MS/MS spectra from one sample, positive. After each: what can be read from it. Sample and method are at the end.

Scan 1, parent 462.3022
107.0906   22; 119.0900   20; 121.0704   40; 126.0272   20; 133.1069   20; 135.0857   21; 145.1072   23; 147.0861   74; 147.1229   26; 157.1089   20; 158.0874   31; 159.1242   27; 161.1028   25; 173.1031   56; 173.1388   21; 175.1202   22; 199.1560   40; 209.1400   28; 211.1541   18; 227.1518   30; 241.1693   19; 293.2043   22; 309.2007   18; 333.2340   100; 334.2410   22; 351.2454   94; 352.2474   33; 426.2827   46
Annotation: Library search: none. No confident formula. Mass differences fit 2 H2O to 426.2827. Elutes at 246 s.

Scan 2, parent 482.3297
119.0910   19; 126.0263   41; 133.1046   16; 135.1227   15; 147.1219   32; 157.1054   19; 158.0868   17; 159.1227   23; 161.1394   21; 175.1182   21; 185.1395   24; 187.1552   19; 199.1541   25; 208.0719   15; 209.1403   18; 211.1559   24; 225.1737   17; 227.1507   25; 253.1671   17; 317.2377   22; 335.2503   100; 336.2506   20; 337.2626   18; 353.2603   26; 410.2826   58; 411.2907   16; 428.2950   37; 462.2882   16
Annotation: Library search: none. No confident formula. Mass differences fit 3 H2O to 428.2950. Low-mass fragments fit 161.1394 C6H17N4O+. Elutes at 249 s.

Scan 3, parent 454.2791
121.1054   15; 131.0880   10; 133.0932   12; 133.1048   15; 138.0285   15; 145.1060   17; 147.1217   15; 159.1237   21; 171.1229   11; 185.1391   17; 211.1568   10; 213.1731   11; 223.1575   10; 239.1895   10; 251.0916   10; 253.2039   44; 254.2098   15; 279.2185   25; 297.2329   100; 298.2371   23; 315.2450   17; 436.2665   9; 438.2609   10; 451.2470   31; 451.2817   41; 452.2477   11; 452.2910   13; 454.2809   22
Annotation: Ion formula probably C22H41NNaO7+. This ion alone may not settle the call. Confidence 0.72. Elutes at 251 s.
Peak assignments: 251.0916 C11H16NaO5+ | 279.2185 C14H31O5+ | 436.2665 C22H39NNaO6+ (H2O lost) | 454.2809 C22H41NNaO7+ (precursor)

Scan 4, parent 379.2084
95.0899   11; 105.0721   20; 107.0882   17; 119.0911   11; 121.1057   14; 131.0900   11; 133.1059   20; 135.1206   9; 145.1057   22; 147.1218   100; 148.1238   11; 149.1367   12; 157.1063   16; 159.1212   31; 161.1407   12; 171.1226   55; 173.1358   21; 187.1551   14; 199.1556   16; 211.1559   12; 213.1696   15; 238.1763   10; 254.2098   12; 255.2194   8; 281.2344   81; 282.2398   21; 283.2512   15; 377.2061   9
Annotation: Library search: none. No confident formula. Mass differences fit H3PO4 to 281.2344. Low-mass fragments fit 161.1407 C6H17N4O+. Elutes at 260 s.

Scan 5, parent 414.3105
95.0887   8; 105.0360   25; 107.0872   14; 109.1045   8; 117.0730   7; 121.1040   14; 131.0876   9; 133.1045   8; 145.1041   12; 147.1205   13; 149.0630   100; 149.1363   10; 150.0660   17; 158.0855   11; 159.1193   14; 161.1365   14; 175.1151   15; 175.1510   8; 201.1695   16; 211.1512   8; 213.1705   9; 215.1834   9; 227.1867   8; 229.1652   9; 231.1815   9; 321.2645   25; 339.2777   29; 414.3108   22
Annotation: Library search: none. No confident formula. Mass differences fit C2H5NO2 to 339.2777. Low-mass fragments fit 107.0872 C8H11+. Elutes at 286 s.

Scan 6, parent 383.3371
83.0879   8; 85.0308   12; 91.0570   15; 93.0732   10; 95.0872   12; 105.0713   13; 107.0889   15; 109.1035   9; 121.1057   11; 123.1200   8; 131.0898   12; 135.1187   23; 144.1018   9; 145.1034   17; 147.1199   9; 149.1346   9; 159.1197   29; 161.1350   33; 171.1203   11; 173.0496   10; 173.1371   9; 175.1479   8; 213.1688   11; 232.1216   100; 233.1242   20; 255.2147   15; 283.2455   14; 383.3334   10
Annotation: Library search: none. No confident formula. Low-mass fragments fit 135.1187 C10H15+, 95.0872 C7H11+. Elutes at 301 s.

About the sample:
Species: Homo sapiens
Instrument: maXis
Preparation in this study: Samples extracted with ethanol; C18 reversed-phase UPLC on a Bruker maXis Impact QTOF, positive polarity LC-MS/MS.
Clinical group: healthy late preterm infant
Material: feces
Method: C18 RP-UPLC maXis Impact positive mode
Accession: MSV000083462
